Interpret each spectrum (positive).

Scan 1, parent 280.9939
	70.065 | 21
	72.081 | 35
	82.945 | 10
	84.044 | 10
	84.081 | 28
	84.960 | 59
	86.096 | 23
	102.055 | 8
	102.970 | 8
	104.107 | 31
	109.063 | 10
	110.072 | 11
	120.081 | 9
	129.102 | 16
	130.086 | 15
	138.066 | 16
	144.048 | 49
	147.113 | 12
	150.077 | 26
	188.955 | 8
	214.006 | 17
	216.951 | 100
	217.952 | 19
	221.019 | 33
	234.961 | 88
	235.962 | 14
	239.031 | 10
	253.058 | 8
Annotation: By mass alone: 72.081 C4H10N+, 70.065 C4H8N+. Commonly read as 70.065 (proline immonium), though other structures fit. Retention time: 0.3 min.

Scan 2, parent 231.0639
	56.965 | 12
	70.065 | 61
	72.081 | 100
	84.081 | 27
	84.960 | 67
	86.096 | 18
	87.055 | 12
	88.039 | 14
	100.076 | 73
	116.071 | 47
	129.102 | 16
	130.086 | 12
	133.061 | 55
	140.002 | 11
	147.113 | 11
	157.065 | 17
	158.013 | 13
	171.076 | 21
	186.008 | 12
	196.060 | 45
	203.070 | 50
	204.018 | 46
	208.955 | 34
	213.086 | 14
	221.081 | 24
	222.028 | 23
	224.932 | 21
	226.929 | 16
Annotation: Precursor loses CO to 203.070, C2H2O3 to 157.065, C3H9NO2 to 140.002. By mass alone: 116.071 C5H10NO2+, 88.039 C3H6NO2+, 87.055 C3H7N2O+, 86.096 C5H12N+, 84.081 C5H10N+, 72.081 C4H10N+, 70.065 C4H8N+. Commonly read as 86.096 (leucine or isoleucine immonium), 84.081 (lysine or pipecolate immonium), 70.065 (proline immonium), though other structures fit. Retention time: 0.3 min.

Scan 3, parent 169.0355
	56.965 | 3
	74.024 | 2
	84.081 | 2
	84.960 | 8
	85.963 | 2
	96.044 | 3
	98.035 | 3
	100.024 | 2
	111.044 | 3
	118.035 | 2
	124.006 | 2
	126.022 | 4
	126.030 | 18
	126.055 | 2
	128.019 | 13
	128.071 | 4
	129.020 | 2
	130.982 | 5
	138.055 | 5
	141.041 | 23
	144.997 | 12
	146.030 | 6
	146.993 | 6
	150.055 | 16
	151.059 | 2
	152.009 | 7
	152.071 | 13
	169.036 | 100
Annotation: [M+H]+ of C5H4N4O3; best candidate, uncertain: Uric acid, O=c1[nH]c(=O)c2[nH]c(O)nc2[nH]1. Retention time: 0.3 min.

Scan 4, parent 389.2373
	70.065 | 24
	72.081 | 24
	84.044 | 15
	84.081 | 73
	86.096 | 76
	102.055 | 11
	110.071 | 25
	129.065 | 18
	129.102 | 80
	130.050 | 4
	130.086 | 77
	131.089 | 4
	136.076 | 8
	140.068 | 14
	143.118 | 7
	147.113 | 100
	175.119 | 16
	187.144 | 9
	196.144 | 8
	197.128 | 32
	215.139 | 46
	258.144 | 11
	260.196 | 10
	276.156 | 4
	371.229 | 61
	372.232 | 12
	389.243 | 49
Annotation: Tentatively glutamylleucyllysine, CC(C)CC(NC(=O)C(N)CCC(=O)O)C(=O)NC(CCCCN)C(=O)O or a related isomer (C17H32N4O6, [M+H]+). Estimated probability 0.52. Retention time: 0.3 min.
Possible structures for C17H32N4O6 [M+H]+ (probability): glutamylleucyllysine, CC(C)CC(NC(=O)C(N)CCC(=O)O)C(=O)NC(CCCCN)C(=O)O 0.21; leucylglutamyllysine, CC(C)CC(N)C(=O)NC(CCC(=O)O)C(=O)NC(CCCCN)C(=O)O 0.09; glutamylisoleucyllysine, CCC(C)C(NC(=O)C(N)CCC(=O)O)C(=O)NC(CCCCN)C(=O)O 0.06; IEK, CCC(C)C(N)C(=O)NC(CCC(=O)O)C(=O)NC(CCCCN)C(=O)O 0.04; something else 0.60
Peak assignments: 389.243 precursor; 371.229 C17H31N4O5+ (loss of H2O); 276.156 C11H22N3O5+ (loss of C6H11NO); 260.196 C12H26N3O3+ (loss of C5H7NO3); 258.144 C11H20N3O4+ (loss of C6H13NO2); 215.139 C10H19N2O3+ (loss of C7H14N2O3); 197.128 C10H17N2O2+ (loss of C7H16N2O4); 196.144 C10H18N3O+ (loss of C7H15NO5); 187.144 C9H19N2O2+; 175.119 C6H15N4O2+; 147.113 C6H15N2O2+; 143.118 C7H15N2O+; 140.068 C5H8N4O+•; 136.076 C8H10NO+; 130.086 C6H12NO2+; 130.050 C5H8NO3+; 129.102 C6H13N2O+; 129.065 C5H9N2O2+; 110.071 C5H8N3+; 102.055 C4H8NO2+; 86.096 C5H12N+; 84.081 C5H10N+; 84.044 C4H6NO+; 72.081 C4H10N+; 70.065 C4H8N+

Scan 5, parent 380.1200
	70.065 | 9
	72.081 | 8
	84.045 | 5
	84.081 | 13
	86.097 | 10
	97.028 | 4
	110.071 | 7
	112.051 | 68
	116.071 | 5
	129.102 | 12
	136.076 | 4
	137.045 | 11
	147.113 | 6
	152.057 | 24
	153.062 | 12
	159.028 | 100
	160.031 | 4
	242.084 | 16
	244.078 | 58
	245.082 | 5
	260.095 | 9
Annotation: By mass alone: 147.113 C6H15N2O2+, 116.071 C5H10NO2+, 86.097 C5H12N+, 84.081 C5H10N+, 72.081 C4H10N+, 70.065 C4H8N+. Retention time: 0.4 min.

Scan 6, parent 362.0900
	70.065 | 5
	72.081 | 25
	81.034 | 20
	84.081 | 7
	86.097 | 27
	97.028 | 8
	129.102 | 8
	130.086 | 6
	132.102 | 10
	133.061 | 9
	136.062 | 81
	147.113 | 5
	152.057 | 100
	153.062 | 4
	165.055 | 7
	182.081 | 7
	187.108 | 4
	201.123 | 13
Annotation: By mass alone: 86.097 C5H12N+, 84.081 C5H10N+, 72.081 C4H10N+. Commonly read as 86.097 (leucine or isoleucine immonium), though other structures fit. Retention time: 0.4 min.

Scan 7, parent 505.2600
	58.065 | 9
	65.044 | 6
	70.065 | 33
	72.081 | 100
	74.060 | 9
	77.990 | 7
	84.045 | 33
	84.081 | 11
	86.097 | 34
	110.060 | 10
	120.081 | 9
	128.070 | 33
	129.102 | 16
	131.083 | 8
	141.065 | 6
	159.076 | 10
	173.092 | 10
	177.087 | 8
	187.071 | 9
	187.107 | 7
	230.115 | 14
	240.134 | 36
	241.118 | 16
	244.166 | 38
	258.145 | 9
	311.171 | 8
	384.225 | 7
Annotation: By mass alone: 159.076 C6H11N2O3+, 141.065 C6H9N2O2+, 120.081 C8H10N+, 86.097 C5H12N+, 84.081 C5H10N+, 84.045 C4H6NO+, 74.060 C3H8NO+, 72.081 C4H10N+, 70.065 C4H8N+, 58.065 C3H8N+. Commonly read as 86.097 (leucine or isoleucine immonium), 84.045 (glutamate or glutamine fragment), 70.065 (proline immonium), though other structures fit. Retention time: 0.5 min.

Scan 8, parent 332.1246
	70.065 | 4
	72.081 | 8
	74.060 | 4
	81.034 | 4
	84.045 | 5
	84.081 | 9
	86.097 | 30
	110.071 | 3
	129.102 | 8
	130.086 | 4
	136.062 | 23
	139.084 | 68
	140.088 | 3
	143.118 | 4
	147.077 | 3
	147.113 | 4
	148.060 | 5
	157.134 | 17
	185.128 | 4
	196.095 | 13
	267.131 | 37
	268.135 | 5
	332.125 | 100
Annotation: By mass alone: 147.113 C6H15N2O2+, 86.097 C5H12N+, 84.081 C5H10N+, 84.045 C4H6NO+, 74.060 C3H8NO+, 72.081 C4H10N+, 70.065 C4H8N+. Commonly read as 86.097 (leucine or isoleucine immonium), though other structures fit. Retention time: 0.5 min.

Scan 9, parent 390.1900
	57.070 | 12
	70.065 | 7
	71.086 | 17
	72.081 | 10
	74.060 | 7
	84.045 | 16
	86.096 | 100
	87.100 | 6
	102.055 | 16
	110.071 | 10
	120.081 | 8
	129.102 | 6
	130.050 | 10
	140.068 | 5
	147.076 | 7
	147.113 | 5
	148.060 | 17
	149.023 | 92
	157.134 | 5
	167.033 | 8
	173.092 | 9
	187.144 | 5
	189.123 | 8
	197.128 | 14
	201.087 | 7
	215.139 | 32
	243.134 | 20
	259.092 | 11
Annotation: By mass alone: 147.113 C6H15N2O2+, 147.076 C5H11N2O3+, 130.050 C5H8NO3+, 120.081 C8H10N+, 102.055 C4H8NO2+, 86.096 C5H12N+, 84.045 C4H6NO+, 74.060 C3H8NO+, 72.081 C4H10N+, 71.086 C5H11+, 70.065 C4H8N+, 57.070 C4H9+. Commonly read as 86.096 (leucine or isoleucine immonium), 84.045 (glutamate or glutamine fragment), though other structures fit. Retention time: 0.5 min.

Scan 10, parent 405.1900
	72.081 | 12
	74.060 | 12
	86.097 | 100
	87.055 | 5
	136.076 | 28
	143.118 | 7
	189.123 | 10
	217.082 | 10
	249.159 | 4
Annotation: By mass alone: 86.097 C5H12N+, 74.060 C3H8NO+, 72.081 C4H10N+. Commonly read as 86.097 (leucine or isoleucine immonium), though other structures fit. Retention time: 0.6 min.

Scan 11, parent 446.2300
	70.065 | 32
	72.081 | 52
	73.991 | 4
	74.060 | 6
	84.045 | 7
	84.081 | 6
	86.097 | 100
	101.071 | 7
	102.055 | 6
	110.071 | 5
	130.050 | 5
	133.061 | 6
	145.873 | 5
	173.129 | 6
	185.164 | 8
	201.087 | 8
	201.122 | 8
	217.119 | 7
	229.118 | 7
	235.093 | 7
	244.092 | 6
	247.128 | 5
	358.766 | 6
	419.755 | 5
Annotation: By mass alone: 130.050 C5H8NO3+, 102.055 C4H8NO2+, 101.071 C4H9N2O+, 86.097 C5H12N+, 84.081 C5H10N+, 84.045 C4H6NO+, 74.060 C3H8NO+, 72.081 C4H10N+, 70.065 C4H8N+. Commonly read as 86.097 (leucine or isoleucine immonium), 70.065 (proline immonium), though other structures fit. Retention time: 0.6 min.

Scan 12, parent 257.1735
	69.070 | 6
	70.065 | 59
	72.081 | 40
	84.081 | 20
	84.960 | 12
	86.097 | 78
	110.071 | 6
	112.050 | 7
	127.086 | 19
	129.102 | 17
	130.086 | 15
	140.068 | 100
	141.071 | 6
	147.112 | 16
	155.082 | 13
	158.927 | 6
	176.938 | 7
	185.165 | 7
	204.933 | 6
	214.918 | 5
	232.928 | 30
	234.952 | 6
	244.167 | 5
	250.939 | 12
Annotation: By mass alone: 86.097 C5H12N+, 84.081 C5H10N+, 72.081 C4H10N+, 70.065 C4H8N+, 69.070 C5H9+. Commonly read as 86.097 (leucine or isoleucine immonium), 84.081 (lysine or pipecolate immonium), 70.065 (proline immonium), though other structures fit. Retention time: 0.7 min.

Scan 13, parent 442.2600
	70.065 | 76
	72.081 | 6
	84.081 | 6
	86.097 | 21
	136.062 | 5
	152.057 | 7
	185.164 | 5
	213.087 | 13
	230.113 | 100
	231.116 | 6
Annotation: By mass alone: 86.097 C5H12N+, 84.081 C5H10N+, 72.081 C4H10N+, 70.065 C4H8N+. Commonly read as 86.097 (leucine or isoleucine immonium), 70.065 (proline immonium), though other structures fit. Retention time: 0.7 min.

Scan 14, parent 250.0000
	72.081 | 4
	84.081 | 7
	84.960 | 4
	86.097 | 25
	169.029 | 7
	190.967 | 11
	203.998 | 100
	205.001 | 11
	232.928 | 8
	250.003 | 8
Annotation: No annotation. Retention time: 0.9 min.

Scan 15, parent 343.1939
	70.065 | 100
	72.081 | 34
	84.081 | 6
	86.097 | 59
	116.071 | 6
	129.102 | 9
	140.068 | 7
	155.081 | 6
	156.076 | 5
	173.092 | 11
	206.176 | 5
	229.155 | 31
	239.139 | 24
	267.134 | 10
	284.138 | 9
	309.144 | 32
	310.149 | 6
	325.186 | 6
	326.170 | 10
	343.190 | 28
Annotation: Ranked ion formulas (unconfirmed): C13H28N4NaO5+, score 0.34. By mass alone: 116.071 C5H10NO2+, 86.097 C5H12N+, 84.081 C5H10N+, 72.081 C4H10N+, 70.065 C4H8N+. Commonly read as 86.097 (leucine or isoleucine immonium), 70.065 (proline immonium), though other structures fit. Retention time: 1.0 min.

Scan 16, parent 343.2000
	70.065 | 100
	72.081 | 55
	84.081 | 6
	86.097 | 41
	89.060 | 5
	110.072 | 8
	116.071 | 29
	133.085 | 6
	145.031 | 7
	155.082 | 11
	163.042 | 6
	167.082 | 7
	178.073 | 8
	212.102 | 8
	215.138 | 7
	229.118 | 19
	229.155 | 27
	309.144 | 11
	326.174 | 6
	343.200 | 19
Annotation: C15H27N4O5+; most likely C15H26N4O5 as [M+H]+. No structure assigned. Estimated probability 0.75. Retention time: 1.3 min.
Peak assignments: 343.200 precursor; 229.155 C11H21N2O3+ (loss of C4H6N2O2); 229.118 C10H17N2O4+ (loss of C5H10N2O); 215.138 C10H19N2O3+ (loss of C5H8N2O2); 212.102 C9H14N3O3+ (loss of C6H13NO2); 167.082 C8H11N2O2+ (loss of C7H16N2O3); 155.082 C7H11N2O2+ (loss of C8H16N2O3); 133.085 C6H13O3+; 116.071 C5H10NO2+; 110.072 C5H8N3+; 89.060 C4H9O2+; 86.097 C5H12N+; 84.081 C5H10N+; 72.081 C4H10N+; 70.065 C4H8N+

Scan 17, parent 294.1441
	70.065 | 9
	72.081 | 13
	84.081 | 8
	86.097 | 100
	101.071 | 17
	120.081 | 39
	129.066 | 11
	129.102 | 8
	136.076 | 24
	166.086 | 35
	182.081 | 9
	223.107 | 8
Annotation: Tentatively Ala-Gly-Phe, CC(N)C(=O)NCC(=O)NC(Cc1ccccc1)C(=O)O or a related isomer (C14H19N3O4, [M+H]+). Estimated probability 0.52. Retention time: 1.3 min.
Possible structures for C14H19N3O4 [M+H]+ (probability): Ala-Gly-Phe, CC(N)C(=O)NCC(=O)NC(Cc1ccccc1)C(=O)O 0.36; something else 0.64
Peak assignments: 223.107 C11H15N2O3+ (loss of C3H5NO); 182.081 C9H12NO3+ (loss of C5H8N2O); 166.086 C9H12NO2+ (loss of C5H8N2O2); 136.076 C8H10NO+ (loss of C6H10N2O3); 129.102 C6H13N2O+ (loss of C8H7NO3); 129.066 C5H9N2O2+ (loss of C9H11NO2); 120.081 C8H10N+ (loss of C6H10N2O4); 101.071 C4H9N2O+ (loss of C10H11NO3); 86.097 C5H12N+; 84.081 C5H10N+; 72.081 C4H10N+; 70.065 C4H8N+

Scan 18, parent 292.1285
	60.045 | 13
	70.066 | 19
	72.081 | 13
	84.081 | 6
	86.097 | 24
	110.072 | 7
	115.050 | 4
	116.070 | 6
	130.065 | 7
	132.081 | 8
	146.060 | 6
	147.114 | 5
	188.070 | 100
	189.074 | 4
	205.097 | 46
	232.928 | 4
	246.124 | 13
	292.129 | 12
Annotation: Likely NC(CO)C(=O)NC(Cc1c[nH]c2ccccc12)C(=O)O or a close isomer (C14H17N3O4, [M+H]+). Likely class: Carboxylic acids and derivatives. Estimated probability 0.73. Retention time: 1.4 min.
Possible structures for C14H17N3O4 [M+H]+ (probability): NC(CO)C(=O)NC(Cc1c[nH]c2ccccc12)C(=O)O 0.73; something else 0.27
Peak assignments: 292.129 precursor; 246.124 C13H16N3O2+ (loss of CH2O2); 205.097 C11H13N2O2+ (loss of C3H5NO2); 188.070 C11H10NO2+ (loss of C3H8N2O2); 146.060 C9H8NO+ (loss of C5H10N2O3); 132.081 C9H10N+ (loss of C5H8N2O4); 130.065 C9H8N+ (loss of C5H10N2O4); 116.070 C5H10NO2+ (loss of C9H8N2O2); 115.050 C4H7N2O2+ (loss of C10H11NO2); 110.072 C5H8N3+ (loss of C9H10O4); 86.097 C5H12N+; 84.081 C5H10N+; 72.081 C4H10N+; 70.066 C4H8N+; 60.045 C2H6NO+

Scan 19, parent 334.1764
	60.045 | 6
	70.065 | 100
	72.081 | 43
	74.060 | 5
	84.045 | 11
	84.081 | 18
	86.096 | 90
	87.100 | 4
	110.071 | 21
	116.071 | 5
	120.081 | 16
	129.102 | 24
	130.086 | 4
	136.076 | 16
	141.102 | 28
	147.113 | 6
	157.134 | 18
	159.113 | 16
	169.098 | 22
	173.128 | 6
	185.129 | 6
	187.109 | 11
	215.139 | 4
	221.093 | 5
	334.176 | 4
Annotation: Tentative composition C17H24N3O4+. Estimated probability 0.64. Retention time: 1.8 min.
Peak assignments: 334.176 precursor; 221.093 C11H13N2O3+ (loss of C6H11NO); 215.139 C10H19N2O3+ (loss of C7H5NO); 187.109 C8H15N2O3+ (loss of C9H9NO); 185.129 C9H17N2O2+ (loss of C8H7NO2); 173.128 C8H17N2O2+ (loss of C9H7NO2); 169.098 C8H13N2O2+ (loss of C9H11NO2); 159.113 C7H15N2O2+ (loss of C10H9NO2); 157.134 C8H17N2O+ (loss of C9H7NO3); 147.113 C6H15N2O2+ (loss of C11H9NO2); 141.102 C7H13N2O+ (loss of C10H11NO3); 136.076 C8H10NO+ (loss of C9H14N2O3); 130.086 C6H12NO2+; 129.102 C6H13N2O+; 120.081 C8H10N+; 116.071 C5H10NO2+; 110.071 C5H8N3+; 86.096 C5H12N+; 84.081 C5H10N+; 84.045 C4H6NO+; 74.060 C3H8NO+; 72.081 C4H10N+; 70.065 C4H8N+; 60.045 C2H6NO+

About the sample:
Species: Mus musculus
MS platform: Q Exactive
Preparation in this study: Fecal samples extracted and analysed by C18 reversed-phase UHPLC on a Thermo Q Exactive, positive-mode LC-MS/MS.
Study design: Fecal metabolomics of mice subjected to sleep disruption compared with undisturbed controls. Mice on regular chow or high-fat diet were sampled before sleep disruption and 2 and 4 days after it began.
Strain: C57BL/6N
Method: C18 RP UHPLC, Q Exactive, positive mode
Treatment: sleep disruption
Latitude and longitude as deposited: 42.06 N, 87.67 W
Medium: high-fat diet
Material: feces
Time: before sleep disruption
Project: ONR MouseStudy
Tags: Sleep Disruption
Repository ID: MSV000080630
